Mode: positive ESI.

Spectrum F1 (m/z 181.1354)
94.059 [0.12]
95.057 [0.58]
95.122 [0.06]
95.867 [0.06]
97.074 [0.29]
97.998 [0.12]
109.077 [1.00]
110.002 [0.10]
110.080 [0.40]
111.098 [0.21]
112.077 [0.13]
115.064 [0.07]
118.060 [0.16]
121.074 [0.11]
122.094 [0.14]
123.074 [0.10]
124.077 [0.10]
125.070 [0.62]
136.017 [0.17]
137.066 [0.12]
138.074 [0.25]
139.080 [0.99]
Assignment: Fragments with one fitting formula: 124.077 C7H10NO+, 109.077 C6H9N2+. No formula scored well. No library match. Elutes at 620 s.

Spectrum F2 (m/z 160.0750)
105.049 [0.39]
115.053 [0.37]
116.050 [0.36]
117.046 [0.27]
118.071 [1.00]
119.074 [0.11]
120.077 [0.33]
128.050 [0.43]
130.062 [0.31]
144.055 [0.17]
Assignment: Ion formula probably C10H10NO+. A better scan would help confirm this. Much of the strong signal is not assigned to this ion. Elutes at 631 s.

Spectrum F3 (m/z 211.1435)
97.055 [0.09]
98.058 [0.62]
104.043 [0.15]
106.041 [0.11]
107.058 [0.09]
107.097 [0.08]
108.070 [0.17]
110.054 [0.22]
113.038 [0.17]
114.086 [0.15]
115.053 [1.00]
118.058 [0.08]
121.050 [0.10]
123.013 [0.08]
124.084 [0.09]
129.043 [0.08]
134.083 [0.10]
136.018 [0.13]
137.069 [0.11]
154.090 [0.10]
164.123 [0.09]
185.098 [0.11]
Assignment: Candidate ion formulas, none certain: C11H19N2O2+, score 0.23. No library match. Elutes at 635 s.

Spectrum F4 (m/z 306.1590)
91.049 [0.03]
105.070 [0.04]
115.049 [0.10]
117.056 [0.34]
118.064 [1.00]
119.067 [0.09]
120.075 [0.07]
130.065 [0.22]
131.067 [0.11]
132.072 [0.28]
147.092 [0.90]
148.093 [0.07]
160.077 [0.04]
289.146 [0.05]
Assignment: Ion formula probably C19H20N3O+. (p = 0.59). Elutes at 639 s.
Fragment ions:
- m/z 147.092 C9H11N2+
- m/z 130.065 C9H8N+
- m/z 118.064 C8H8N+
- m/z 105.070 C8H9+

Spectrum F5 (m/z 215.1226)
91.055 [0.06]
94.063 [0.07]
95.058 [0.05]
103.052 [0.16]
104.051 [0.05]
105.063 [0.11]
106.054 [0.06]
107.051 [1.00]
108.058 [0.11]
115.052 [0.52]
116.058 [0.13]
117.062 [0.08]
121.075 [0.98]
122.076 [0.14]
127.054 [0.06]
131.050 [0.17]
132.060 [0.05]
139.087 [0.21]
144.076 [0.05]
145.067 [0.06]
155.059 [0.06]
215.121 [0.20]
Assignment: Candidate ion formulas, none certain: C10H19N2OS+, score 0.22. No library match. Elutes at 640 s.

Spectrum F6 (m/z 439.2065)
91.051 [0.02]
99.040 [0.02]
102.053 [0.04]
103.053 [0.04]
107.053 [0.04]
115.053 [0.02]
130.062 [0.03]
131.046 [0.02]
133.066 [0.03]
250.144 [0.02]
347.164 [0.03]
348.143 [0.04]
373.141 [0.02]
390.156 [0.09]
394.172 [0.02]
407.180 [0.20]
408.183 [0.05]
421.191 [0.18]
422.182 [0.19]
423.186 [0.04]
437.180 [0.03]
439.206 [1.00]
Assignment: Neutral losses: H2O to 421.191, CH4O to 407.180, C3H9NO2 to 348.143. Candidate ion formulas, none certain: C21H31N2O8+, score 0.50. Assuming C21H31N2O8+: assigned ions: 422.182 C21H28NO8+, 421.191 C21H29N2O7+, 407.180 C20H27N2O7+, 390.156 C20H24NO7+, 373.141 C19H21N2O6+, 348.143 C18H22NO6+, 250.144 C14H20NO3+, 133.066 C9H9O+, 131.046 C4H7N2O3+, 115.053 C9H7+, 103.053 C8H7+, 102.053 C4H8NO2+, 91.051 C2H7N2O2+. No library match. Elutes at 643 s.

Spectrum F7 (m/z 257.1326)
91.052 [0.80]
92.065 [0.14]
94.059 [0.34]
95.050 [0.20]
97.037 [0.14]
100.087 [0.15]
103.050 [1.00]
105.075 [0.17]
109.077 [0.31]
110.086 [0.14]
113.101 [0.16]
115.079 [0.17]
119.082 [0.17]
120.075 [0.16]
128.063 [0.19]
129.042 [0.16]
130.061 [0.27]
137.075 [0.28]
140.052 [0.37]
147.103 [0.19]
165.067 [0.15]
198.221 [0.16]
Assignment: Fragments with one fitting formula: 109.077 C6H9N2+, 95.050 C6H7O+. Candidate ion formulas, none certain: C12H21N2O2S+, score 0.16. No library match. Elutes at 645 s.

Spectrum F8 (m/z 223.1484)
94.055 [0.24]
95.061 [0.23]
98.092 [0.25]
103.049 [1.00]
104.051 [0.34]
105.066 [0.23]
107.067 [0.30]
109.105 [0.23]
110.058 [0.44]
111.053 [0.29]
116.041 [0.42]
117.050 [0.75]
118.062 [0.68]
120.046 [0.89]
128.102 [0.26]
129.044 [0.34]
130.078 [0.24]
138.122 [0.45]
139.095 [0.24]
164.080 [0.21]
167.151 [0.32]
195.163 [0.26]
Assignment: No formula scored well. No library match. Elutes at 654 s.

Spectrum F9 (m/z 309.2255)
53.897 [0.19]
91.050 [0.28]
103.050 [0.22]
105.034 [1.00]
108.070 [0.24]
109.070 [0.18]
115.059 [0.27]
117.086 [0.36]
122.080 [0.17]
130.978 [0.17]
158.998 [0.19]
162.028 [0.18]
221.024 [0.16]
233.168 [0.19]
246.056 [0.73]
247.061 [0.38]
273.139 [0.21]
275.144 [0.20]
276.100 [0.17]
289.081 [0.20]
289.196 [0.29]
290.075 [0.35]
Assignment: No formula scored well. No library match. Elutes at 655 s.

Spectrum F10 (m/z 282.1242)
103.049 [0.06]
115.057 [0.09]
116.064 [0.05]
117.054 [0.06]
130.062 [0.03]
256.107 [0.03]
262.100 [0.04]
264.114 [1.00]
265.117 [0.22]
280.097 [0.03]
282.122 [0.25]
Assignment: C16H16N3O2+; most likely C16H15N3O2 as [M+H]+. No structure assigned. (p = 0.79). Elutes at 659 s.
Fragment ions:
- m/z 282.122 C16H16N3O2+ precursor
- m/z 264.114 C16H14N3O+ (loss of H2O)
- m/z 103.049 C3H7N2O2+

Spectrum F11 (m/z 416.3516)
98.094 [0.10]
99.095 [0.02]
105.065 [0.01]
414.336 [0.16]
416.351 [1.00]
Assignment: The ion is C27H46NO2+. Elutes at 663 s.

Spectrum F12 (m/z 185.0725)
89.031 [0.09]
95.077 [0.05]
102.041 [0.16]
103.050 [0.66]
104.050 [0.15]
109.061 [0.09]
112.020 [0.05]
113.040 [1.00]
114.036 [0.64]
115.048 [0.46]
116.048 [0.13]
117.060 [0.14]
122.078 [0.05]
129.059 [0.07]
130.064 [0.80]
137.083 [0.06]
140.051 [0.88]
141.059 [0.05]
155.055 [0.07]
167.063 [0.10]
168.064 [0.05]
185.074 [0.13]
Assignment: Neutral losses: CH3NO to 140.051. No formula scored well. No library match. Elutes at 665 s.

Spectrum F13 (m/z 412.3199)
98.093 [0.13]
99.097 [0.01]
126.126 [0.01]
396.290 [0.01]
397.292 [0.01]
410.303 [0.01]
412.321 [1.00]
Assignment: The ion is C27H42NO2+. Elutes at 666 s.

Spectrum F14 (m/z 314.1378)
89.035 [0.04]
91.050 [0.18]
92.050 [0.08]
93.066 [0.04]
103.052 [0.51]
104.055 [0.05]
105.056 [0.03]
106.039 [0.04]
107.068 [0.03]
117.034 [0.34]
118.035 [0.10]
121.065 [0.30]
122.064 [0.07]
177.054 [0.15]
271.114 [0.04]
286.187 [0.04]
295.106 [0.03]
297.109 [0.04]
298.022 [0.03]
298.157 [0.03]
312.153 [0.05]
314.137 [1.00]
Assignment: Ion formula probably C18H20NO4+. (p = 0.54). Elutes at 668 s.
Fragment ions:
- m/z 314.137 C18H20NO4+ precursor
- m/z 297.109 C18H17O4+ (loss of NH3)
- m/z 177.054 C10H9O3+
- m/z 121.065 C8H9O+
- m/z 117.034 C8H5O+
- m/z 107.068 C4H11O3+
- m/z 103.052 C8H7+
- m/z 92.050 C6H6N+
Chance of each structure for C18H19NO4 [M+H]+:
- feruloyltyramine, COc1cc(C=CC(=O)NCCc2ccc(O)cc2)ccc1O: 0.26
- none of these: 0.74

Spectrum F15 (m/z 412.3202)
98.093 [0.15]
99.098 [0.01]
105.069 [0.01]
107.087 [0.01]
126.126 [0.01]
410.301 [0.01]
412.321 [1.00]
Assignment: The ion is C27H42NO2+. Elutes at 687 s.

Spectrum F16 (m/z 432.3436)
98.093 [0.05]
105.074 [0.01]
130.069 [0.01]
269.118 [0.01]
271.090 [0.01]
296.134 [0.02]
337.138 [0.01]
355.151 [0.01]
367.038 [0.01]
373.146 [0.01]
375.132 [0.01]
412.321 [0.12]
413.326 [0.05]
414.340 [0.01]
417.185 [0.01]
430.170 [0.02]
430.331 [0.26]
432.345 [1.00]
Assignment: Candidate ion formulas, none certain: C27H46NO3+, score 0.08. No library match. Elutes at 689 s.

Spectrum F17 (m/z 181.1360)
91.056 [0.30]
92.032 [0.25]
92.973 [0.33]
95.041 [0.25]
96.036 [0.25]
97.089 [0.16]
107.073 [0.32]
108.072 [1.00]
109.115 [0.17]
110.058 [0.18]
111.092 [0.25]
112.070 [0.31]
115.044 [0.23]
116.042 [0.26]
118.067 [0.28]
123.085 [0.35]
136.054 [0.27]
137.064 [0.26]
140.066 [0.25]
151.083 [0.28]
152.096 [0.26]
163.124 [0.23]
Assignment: Neutral losses: H2O to 163.124. No formula scored well. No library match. Elutes at 694 s.

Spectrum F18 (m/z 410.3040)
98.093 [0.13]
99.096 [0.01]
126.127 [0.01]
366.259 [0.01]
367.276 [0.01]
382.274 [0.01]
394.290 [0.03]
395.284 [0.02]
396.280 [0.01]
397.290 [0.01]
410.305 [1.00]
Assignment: C27H40NO2+; most likely C27H39NO2 as [M+H]+. No structure assigned. Elutes at 702 s.

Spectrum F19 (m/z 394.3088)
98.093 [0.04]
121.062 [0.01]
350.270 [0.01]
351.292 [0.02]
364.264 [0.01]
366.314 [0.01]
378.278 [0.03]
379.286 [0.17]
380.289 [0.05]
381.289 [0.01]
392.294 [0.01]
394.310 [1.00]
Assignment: Ion formula probably C27H40NO+. (p = 0.84). Elutes at 708 s.
Fragment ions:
- m/z 394.310 C27H40NO+ precursor
- m/z 378.278 C26H36NO+ (loss of CH4)
- m/z 366.314 C26H40N+ (loss of CO)
- m/z 364.264 C25H34NO+ (loss of C2H6)
Chance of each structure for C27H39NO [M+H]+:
- CC1CCC2C(C)C3C(CC4C5CCC6=CC(=O)C=CC6(C)C5CCC43C)N2C1 (in silico): 0.16
- none of these: 0.84

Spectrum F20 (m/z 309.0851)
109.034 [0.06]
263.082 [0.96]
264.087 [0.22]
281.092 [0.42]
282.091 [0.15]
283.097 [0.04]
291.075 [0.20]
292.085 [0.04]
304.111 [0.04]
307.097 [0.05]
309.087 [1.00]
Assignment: Likely Flazin, O=C(O)c1cc2c([nH]c3ccccc32)c(-c2ccc(CO)o2)n1 (C17H12N2O4, [M+H]+). (p = 0.73). Elutes at 714 s.
Fragment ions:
- m/z 309.087 C17H13N2O4+ precursor
- m/z 291.075 C17H11N2O3+ (loss of H2O)
- m/z 281.092 C16H13N2O3+ (loss of CO)
- m/z 263.082 C16H11N2O2+ (loss of CH2O2)
Chance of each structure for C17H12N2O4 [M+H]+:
- Flazin, O=C(O)c1cc2c([nH]c3ccccc32)c(-c2ccc(CO)o2)n1: 0.73
- none of these: 0.27

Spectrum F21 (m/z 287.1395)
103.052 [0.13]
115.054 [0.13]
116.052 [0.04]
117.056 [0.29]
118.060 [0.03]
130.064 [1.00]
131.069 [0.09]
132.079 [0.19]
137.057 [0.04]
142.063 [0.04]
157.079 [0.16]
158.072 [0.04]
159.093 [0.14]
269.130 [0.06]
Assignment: C16H19N2O3+; most likely C16H18N2O3 as [M+H]+. No structure assigned. (p = 0.87). Elutes at 717 s.
Fragment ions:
- m/z 269.130 C16H17N2O2+ (loss of H2O)
- m/z 159.093 C10H11N2+
- m/z 132.079 C9H10N+
- m/z 130.064 C9H8N+
- m/z 115.054 C9H7+
- m/z 103.052 C8H7+

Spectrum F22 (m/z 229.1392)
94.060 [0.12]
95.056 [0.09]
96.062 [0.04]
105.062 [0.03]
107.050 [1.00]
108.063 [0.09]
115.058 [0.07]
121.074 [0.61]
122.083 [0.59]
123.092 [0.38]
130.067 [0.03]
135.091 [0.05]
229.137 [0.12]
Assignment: Fragments with one fitting formula: 123.092 C7H11N2+, 108.063 C3H10NO3+. No formula scored well. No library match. Elutes at 718 s.

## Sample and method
Source: Bacteria (unidentified marine isolate)
Mass spectrometer: micrOTOF-Q II
Medium: A1 liquid medium
Extract: ethyl acetate
Method: C18 reverse phase, ESI positive, micrOTOF-Q II
Insecticidal activity class: C
Material: bacterial culture extract
Dataset: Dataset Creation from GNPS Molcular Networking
Keywords: Marine, Bacteria
Repository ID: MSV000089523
